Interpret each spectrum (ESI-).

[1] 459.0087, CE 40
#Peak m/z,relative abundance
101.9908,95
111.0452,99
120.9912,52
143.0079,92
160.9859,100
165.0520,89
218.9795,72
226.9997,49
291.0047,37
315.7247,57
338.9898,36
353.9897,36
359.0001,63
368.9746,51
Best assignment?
Formula: undetermined. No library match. The spectrum may be mixed. Retention 21.0 min.

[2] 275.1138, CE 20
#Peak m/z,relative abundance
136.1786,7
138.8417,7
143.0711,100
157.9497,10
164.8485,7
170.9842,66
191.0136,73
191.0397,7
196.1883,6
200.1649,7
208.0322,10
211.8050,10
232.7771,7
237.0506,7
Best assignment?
Tentative composition C12H19O7-. Some main peaks are unassigned, so the spectrum may be mixed. The spectrum may be mixed. Retention 23.0 min.

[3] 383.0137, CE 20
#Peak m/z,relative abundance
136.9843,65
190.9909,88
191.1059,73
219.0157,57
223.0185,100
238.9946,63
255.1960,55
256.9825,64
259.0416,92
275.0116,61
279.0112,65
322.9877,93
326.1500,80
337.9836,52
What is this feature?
Formula: undetermined. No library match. Retention 20.6 min.

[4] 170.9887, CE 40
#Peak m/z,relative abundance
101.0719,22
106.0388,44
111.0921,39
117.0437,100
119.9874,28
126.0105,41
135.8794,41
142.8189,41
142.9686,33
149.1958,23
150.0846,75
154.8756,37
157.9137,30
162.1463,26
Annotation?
Formula: undetermined. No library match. Retention 27.8 min.

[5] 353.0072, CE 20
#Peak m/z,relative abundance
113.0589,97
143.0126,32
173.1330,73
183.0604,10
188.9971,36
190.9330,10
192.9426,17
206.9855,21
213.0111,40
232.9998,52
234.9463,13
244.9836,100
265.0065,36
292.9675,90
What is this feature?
Tentative composition C15H10ClO8-. Retention 21.7 min.

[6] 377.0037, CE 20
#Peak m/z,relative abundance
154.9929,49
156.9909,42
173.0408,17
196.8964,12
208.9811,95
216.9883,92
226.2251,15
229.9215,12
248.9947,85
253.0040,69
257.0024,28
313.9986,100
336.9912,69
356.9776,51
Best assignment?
Formula candidates: C15H9ClF3O6-, score 0.13. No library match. Retention 20.7 min.

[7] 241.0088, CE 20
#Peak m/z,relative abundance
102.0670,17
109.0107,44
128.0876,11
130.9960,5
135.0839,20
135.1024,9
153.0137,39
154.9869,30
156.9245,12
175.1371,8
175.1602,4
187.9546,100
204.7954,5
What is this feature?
Formula: undetermined. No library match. The spectrum may be mixed. Retention 22.5 min.

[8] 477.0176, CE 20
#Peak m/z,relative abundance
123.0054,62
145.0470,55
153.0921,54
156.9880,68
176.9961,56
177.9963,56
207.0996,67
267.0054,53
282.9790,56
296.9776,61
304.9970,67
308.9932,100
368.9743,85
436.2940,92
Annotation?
Formula: undetermined. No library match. Retention 19.3 min.

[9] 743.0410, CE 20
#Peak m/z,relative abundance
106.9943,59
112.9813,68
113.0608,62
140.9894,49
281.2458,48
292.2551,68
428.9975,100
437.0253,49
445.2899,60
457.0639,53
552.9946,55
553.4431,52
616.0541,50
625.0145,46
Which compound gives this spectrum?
Formula: undetermined. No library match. Retention 22.6 min.

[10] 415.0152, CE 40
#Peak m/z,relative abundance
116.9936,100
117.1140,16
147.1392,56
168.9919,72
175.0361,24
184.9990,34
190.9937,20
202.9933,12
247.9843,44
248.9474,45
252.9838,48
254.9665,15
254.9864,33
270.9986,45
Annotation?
Formula: undetermined. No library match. The spectrum may be mixed. Retention 22.3 min.

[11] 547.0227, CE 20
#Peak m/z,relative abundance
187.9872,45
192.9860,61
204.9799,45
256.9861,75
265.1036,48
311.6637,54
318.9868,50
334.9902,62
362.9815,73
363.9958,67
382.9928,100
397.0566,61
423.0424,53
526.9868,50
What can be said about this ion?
Formula: undetermined. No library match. Retention 20.7 min.

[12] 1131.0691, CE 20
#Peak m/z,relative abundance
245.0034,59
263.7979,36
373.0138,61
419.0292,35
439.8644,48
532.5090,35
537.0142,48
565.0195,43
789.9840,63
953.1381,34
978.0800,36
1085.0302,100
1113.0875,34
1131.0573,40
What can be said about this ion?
Formula: undetermined. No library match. Retention 19.7 min.

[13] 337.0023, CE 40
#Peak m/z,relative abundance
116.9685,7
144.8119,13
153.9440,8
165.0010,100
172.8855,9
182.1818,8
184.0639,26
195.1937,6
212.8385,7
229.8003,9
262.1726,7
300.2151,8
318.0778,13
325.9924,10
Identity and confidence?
Tentative composition C14H9O8S-. Estimated probability 0.54. Retention 22.8 min.
Annotated peaks: 165.0010 = C8H5O2S-

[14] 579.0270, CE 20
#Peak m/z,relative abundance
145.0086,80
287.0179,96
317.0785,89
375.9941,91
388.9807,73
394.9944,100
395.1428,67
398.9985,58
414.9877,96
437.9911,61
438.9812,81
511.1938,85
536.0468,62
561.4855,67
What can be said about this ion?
Tentative composition C15H21N2O18P2-. Estimated probability 0.66. The spectrum may be mixed. Retention 20.5 min.
Annotated peaks: 438.9812 = C13H13O13P2-; 398.9985 = C10H13N2O11P2-; 388.9807 = C13H11O10P2-; 317.0785 = C13H18O7P-

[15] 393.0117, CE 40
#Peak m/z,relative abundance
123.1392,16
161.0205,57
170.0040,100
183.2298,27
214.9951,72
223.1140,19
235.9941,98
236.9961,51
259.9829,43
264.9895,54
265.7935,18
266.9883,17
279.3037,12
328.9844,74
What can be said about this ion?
Formula: undetermined. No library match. Retention 19.9 min.

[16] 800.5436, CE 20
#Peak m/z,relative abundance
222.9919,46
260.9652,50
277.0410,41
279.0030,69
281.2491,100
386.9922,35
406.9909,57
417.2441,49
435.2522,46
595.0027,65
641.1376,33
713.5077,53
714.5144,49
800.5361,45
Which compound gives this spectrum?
Tentative composition C43H79NO10P-. The spectrum may be mixed. Retention 23.1 min.

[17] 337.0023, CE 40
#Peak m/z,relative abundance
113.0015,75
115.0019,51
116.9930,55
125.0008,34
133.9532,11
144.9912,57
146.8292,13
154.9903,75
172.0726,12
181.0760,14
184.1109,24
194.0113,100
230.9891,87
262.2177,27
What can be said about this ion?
Formula: undetermined. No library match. Retention 19.4 min.

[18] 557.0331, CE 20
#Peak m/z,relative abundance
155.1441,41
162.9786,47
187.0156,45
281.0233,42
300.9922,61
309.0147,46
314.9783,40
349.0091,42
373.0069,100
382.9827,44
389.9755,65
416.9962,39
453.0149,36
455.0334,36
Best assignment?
Formula candidates: C15H19N4O15P2-, score 0.09. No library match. Retention 19.5 min.

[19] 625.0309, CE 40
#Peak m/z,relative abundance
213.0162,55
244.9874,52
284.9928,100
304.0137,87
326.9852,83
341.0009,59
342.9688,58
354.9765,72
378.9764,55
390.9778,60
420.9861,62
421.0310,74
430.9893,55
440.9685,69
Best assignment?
Formula: undetermined. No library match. Retention 22.3 min.

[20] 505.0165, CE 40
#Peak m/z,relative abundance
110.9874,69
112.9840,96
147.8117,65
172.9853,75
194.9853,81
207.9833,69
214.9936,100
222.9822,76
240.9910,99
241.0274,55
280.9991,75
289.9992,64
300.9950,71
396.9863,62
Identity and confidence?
Formula: undetermined. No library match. Retention 20.6 min.

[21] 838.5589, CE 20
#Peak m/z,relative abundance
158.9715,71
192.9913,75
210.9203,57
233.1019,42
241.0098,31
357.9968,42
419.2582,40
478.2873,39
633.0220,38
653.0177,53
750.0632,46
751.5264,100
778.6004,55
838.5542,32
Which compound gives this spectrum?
Tentative composition C44H82NNaO10P-. Another ion of the same compound would help confirm this. The spectrum may be mixed. Retention 23.1 min.

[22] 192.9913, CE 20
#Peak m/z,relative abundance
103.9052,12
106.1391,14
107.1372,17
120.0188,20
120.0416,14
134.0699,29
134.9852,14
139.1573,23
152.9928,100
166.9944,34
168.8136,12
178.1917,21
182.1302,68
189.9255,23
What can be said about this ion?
Formula: undetermined. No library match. Retention 19.1 min.

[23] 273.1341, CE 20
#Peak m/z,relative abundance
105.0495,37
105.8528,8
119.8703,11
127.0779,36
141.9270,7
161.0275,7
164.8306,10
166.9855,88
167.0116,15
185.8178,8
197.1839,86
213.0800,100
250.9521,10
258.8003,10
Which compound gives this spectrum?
Tentative composition C13H21O6-. Some main peaks are unassigned, so the spectrum may be mixed. The spectrum may be mixed. Retention 22.9 min.

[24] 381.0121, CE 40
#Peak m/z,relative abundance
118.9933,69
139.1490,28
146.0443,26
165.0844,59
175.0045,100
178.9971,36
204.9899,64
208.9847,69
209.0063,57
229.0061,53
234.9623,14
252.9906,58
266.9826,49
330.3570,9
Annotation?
Formula: undetermined. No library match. The spectrum may be mixed. Retention 21.2 min.

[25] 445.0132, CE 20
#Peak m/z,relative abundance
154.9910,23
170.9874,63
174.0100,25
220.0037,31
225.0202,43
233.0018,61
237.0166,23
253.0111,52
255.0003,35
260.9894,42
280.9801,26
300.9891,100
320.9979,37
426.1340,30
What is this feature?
Tentative composition C19H13ClF3O5S-. Estimated probability 0.54. Retention 21.0 min.
Annotated peaks: 320.9979 = C15H10ClO4S-; 170.9874 = C4H8ClO3S-

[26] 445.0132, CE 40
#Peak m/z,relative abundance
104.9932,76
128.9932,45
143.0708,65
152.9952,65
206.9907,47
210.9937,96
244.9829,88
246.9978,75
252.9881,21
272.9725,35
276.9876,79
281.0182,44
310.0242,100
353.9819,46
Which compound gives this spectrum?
Formula: undetermined. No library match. Retention 19.3 min.

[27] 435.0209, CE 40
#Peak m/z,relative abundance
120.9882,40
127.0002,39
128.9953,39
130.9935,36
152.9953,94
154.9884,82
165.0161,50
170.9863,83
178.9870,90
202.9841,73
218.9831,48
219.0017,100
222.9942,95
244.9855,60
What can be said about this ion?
Formula candidates: C14H16ClN4O6S2-, score 0.11. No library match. Retention 22.7 min.

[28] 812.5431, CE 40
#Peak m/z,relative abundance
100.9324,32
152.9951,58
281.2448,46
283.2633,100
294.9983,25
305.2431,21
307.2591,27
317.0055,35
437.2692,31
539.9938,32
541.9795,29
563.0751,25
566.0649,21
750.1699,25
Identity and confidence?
A weak lead: PE 38:4, C43H78NO8P, [M+HCOO]-. Retention 22.8 min.

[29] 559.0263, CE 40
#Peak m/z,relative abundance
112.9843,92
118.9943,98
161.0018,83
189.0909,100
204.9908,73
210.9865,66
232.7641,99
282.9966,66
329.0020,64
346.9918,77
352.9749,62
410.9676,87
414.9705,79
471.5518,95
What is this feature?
Formula: undetermined. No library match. Retention 19.2 min.

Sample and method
Instrument: Agilent 6560 Ion Mobility
Run type: pooled QC
Method: negative mode, DDA, reversed phase lipidomics
Run details: material: Kidney; chromatography: Reversed phase; Thermo Hypersil GOLD aQ (100 x 2.1mm,1.9um)
Title: Hypertonic stress promotes intracellular lipid accumulation via glutamine anaplerosis
Repository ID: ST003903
